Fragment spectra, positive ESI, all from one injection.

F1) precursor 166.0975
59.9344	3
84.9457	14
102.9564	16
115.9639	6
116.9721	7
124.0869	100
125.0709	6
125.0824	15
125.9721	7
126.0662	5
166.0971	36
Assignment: Likely formula C8H11N3O ([M+H]+, ion C8H12N3O+). RT = 672 s.
Peaks: 124.0869 C6H10N3+ (C2H2O lost) | 125.0709 C6H9N2O+ (C2H3N lost) | 126.0662 C5H8N3O+ (C3H4 lost) | 166.0971 C8H12N3O+ precursor
Ranked candidates for C8H11N3O [M+H]+: N-(4,6-dimethylpyrimidin-2-yl)acetamide, CC(=O)Nc1nc(C)cc(C)n1: 8% | N-(2,6-dimethylpyrimidin-4-yl)acetamide, CC(=O)Nc1cc(C)nc(C)n1 (in silico): 4% | 1-(4,6-dimethyl-1,3,5-triazin-2-yl)propan-2-one, CC(=O)Cc1nc(C)nc(C)n1: 4% | something else: 84%

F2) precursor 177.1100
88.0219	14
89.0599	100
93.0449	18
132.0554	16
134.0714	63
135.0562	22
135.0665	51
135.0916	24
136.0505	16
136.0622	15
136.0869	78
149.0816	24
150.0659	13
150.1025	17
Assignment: Possibly a dimer of the ion at 89.0599. No formula scored well. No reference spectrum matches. RT = 703 s

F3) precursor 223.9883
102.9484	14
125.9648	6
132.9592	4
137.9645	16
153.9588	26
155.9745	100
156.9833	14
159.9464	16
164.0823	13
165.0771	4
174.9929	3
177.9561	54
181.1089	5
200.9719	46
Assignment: Reads as inorganic or metal-containing ion. RT = 705 s

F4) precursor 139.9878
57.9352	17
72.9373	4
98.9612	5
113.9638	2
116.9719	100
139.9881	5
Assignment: Reads as inorganic or metal-containing ion. RT = 616 s

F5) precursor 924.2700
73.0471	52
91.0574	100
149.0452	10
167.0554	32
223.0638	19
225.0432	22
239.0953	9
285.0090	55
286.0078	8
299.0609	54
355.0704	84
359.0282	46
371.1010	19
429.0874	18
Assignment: Reads as siloxane background ion. RT = 614 s

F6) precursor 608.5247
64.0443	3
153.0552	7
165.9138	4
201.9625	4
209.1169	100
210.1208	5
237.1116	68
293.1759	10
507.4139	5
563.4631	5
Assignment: Best ion formula, uncertain: C37H70NO5+. RT = 624 s.
Peaks: 153.0552 C8H9O3+ | 209.1169 C12H17O3+ | 237.1116 C13H17O4+ | 293.1759 C17H25O4+

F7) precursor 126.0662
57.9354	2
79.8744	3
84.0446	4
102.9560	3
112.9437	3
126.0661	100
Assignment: Likely 2-amino-4-hydroxy-6-methylpyrimidine, Cc1cc(O)nc(N)n1 (C5H7N3O, [M+H]+). RT = 660 s

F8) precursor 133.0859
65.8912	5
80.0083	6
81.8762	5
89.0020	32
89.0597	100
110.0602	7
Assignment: No formula scored well. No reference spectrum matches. RT = 701 s

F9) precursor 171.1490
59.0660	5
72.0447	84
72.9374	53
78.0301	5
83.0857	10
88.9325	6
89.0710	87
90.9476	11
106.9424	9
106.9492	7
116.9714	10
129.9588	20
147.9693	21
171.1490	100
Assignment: [M+H]+ of C9H18N2O; best candidate, uncertain: 3-Cyclohexyl-1,1-dimethylurea, CN(C)C(=O)NC1CCCCC1. RT = 612 s.
Peaks: 72.0447 C3H6NO+ (C6H13N lost) | 83.0857 C6H11+ (C3H8N2O lost) | 89.0710 C3H9N2O+ (C6H10 lost) | 171.1490 C9H19N2O+ precursor
Ranked candidates for C9H18N2O [M+H]+: 3-Cyclohexyl-1,1-dimethylurea, CN(C)C(=O)NC1CCCCC1: 57% | something else: 43%

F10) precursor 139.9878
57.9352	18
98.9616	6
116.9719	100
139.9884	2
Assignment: Reads as inorganic or metal-containing ion. RT = 676 s

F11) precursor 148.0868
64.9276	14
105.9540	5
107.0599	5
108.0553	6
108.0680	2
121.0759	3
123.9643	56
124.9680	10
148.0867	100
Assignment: Best ion formula, uncertain: C8H10N3+. Possibly formed in the source. RT = 702 s

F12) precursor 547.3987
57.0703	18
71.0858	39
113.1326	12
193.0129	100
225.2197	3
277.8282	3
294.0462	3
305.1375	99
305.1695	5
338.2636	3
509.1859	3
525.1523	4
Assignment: Likely formula C33H54O6 ([M+H]+, ion C33H55O6+). Class: Benzene and substituted derivatives. RT = 610 s.
Peaks: 57.0703 C4H9+ | 71.0858 C5H11+ | 113.1326 C8H17+ | 193.0129 C9H5O5+ | 305.1375 C17H21O5+
Ranked candidates for C33H54O6 [M+H]+: Tris(2-ethylhexyl)trimellitate, CCCCC(CC)COC(=O)c1ccc(C(=O)OCC(CC)CCCC)c(C(=O)OCC(CC)CCCC)c1: 30% | tris(6-methylheptyl) benzene-1,2,4-tricarboxylate, CC(C)CCCCCOC(=O)c1ccc(C(=O)OCCCCCC(C)C)c(C(=O)OCCCCCC(C)C)c1: 12% | trioctyl benzene-1,2,4-tricarboxylate, CCCCCCCCOC(=O)c1ccc(C(=O)OCCCCCCCC)c(C(=O)OCCCCCCCC)c1: 11% | tris(2-ethylhexyl) benzene-1,2,3-tricarboxylate, CCCCC(CC)COC(=O)c1cccc(C(=O)OCC(CC)CCCC)c1C(=O)OCC(CC)CCCC: 4% | tris(6-methylheptyl) benzene-1,2,3-tricarboxylate, CC(C)CCCCCOC(=O)c1cccc(C(=O)OCCCCCC(C)C)c1C(=O)OCCCCCC(C)C: 4% | something else: 39%

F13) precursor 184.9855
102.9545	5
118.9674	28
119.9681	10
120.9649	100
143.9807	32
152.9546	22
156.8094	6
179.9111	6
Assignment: Reads as inorganic or metal-containing ion. RT = 669 s

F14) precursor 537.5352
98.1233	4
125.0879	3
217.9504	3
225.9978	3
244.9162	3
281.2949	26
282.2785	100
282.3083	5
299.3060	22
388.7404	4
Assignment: [M+H]+ of C34H68N2O2; probably N-[2-(hexadecanoylamino)ethyl]hexadecanamide, CCCCCCCCCCCCCCCC(=O)NCCNC(=O)CCCCCCCCCCCCCCC or a near isomer. Class: Fatty Acyls. RT = 613 s.
Peaks: 281.2949 C18H37N2+ | 282.2785 C18H36NO+ | 299.3060 C18H39N2O+
Ranked candidates for C34H68N2O2 [M+H]+: N-[2-(hexadecanoylamino)ethyl]hexadecanamide, CCCCCCCCCCCCCCCC(=O)NCCNC(=O)CCCCCCCCCCCCCCC: 72% | 2-hexyl-N-[2-(2-hexyldecanoylamino)ethyl]decanamide, CCCCCCCCC(CCCCCC)C(=O)NCCNC(=O)C(CCCCCC)CCCCCCCC: 4% | something else: 24%

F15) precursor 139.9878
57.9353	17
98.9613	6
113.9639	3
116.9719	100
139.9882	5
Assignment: Reads as inorganic or metal-containing ion. RT = 646 s

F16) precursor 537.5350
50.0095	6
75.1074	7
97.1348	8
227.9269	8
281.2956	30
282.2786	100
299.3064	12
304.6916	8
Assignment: [M+H]+ of C34H68N2O2; probably N-[2-(hexadecanoylamino)ethyl]hexadecanamide, CCCCCCCCCCCCCCCC(=O)NCCNC(=O)CCCCCCCCCCCCCCC or a near isomer. RT = 690 s.
Peaks: 281.2956 C18H37N2+ | 282.2786 C18H36NO+ | 299.3064 C18H39N2O+
Ranked candidates for C34H68N2O2 [M+H]+: N-[2-(hexadecanoylamino)ethyl]hexadecanamide, CCCCCCCCCCCCCCCC(=O)NCCNC(=O)CCCCCCCCCCCCCCC: 71% | 2-hexyl-N-[2-(2-hexyldecanoylamino)ethyl]decanamide, CCCCCCCCC(CCCCCC)C(=O)NCCNC(=O)C(CCCCCC)CCCCCCCC: 4% | something else: 25%

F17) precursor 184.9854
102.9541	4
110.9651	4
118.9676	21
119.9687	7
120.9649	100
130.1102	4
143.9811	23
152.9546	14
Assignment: Reads as inorganic or metal-containing ion. RT = 639 s

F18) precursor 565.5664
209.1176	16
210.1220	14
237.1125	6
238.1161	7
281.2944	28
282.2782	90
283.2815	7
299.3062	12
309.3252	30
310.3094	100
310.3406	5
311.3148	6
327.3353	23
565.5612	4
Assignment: [M+H]+ of C36H72N2O2; probably N-[2-(hexadecanoylamino)ethyl]octadecanamide, CCCCCCCCCCCCCCCCCC(=O)NCCNC(=O)CCCCCCCCCCCCCCC or a near isomer. RT = 622 s.
Peaks: 281.2944 C18H37N2+ | 282.2782 C18H36NO+ | 299.3062 C18H39N2O+ | 309.3252 C20H41N2+ | 310.3094 C20H40NO+ | 327.3353 C20H43N2O+ | 565.5612 C36H73N2O2+ precursor
Ranked candidates for C36H72N2O2 [M+H]+: N-[2-(hexadecanoylamino)ethyl]octadecanamide, CCCCCCCCCCCCCCCCCC(=O)NCCNC(=O)CCCCCCCCCCCCCCC: 73% | something else: 27%

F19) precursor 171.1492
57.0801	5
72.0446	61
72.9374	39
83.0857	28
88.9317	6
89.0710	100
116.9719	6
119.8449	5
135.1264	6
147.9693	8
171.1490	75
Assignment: [M+H]+ of C9H18N2O; best candidate, uncertain: 3-Cyclohexyl-1,1-dimethylurea, CN(C)C(=O)NC1CCCCC1. RT = 642 s.
Peaks: 72.0446 C3H6NO+ (C6H13N lost) | 83.0857 C6H11+ (C3H8N2O lost) | 89.0710 C3H9N2O+ (C6H10 lost) | 171.1490 C9H19N2O+ precursor
Ranked candidates for C9H18N2O [M+H]+: 3-Cyclohexyl-1,1-dimethylurea, CN(C)C(=O)NC1CCCCC1: 58% | something else: 42%

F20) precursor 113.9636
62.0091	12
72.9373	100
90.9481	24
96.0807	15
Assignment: Reads as inorganic or metal-containing ion. RT = 624 s

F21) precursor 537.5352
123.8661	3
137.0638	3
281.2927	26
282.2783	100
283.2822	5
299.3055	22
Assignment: [M+H]+ of C34H68N2O2; a weak lead is N-[2-(hexadecanoylamino)ethyl]hexadecanamide, CCCCCCCCCCCCCCCC(=O)NCCNC(=O)CCCCCCCCCCCCCCC or something close to it. RT = 643 s.
Peaks: 282.2783 C18H36NO+ | 299.3055 C18H39N2O+
Ranked candidates for C34H68N2O2 [M+H]+: N-[2-(hexadecanoylamino)ethyl]hexadecanamide, CCCCCCCCCCCCCCCC(=O)NCCNC(=O)CCCCCCCCCCCCCCC: 68% | something else: 32%

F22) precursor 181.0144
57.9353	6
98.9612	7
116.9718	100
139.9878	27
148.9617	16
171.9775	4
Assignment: Reads as inorganic or metal-containing ion. RT = 632 s

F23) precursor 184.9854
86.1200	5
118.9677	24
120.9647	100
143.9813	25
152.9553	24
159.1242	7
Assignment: Reads as inorganic or metal-containing ion. RT = 700 s

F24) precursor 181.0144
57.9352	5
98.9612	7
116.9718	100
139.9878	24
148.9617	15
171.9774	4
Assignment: Reads as inorganic or metal-containing ion. RT = 692 s

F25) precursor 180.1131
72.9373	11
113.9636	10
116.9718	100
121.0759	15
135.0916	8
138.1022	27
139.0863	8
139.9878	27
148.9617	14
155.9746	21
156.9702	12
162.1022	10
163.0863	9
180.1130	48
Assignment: Best ion formula, uncertain: C9H14N3O+. Much of the strong signal is not assigned to this ion. RT = 705 s

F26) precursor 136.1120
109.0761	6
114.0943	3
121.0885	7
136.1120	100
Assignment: Ion formula C9H14N+; adduct and structure open. RT = 674 s

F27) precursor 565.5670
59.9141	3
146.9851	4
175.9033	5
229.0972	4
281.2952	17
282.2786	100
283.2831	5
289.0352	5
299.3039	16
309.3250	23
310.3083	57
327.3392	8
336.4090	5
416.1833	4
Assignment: Best ion formula, uncertain: C36H73N2O2+. The call may need more than this one scan. RT = 653 s.
Peaks: 281.2952 C18H37N2+ | 282.2786 C18H36NO+ | 309.3250 C20H41N2+
Ranked candidates for C36H72N2O2 [M+H]+: N-[2-(hexadecanoylamino)ethyl]octadecanamide, CCCCCCCCCCCCCCCCCC(=O)NCCNC(=O)CCCCCCCCCCCCCCC: 11% | CCCCCCCCCCCCCCCC(=O)NCCN(CC)C(=O)CCCCCCCCCCCCCCC (in silico): 5% | something else: 84%

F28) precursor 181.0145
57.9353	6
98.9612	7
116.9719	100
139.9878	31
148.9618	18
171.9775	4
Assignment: Reads as inorganic or metal-containing ion. RT = 662 s

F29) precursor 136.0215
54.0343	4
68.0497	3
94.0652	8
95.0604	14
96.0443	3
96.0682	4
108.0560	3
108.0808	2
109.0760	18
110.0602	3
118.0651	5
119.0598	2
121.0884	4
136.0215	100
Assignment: Best ion formula, uncertain: C7H6NS+. The call may need more than this one scan. RT = 704 s

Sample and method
Acquired on: Q Exactive
Run type: blank
Method: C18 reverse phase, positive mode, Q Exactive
Data set: ONR Primary - Stool
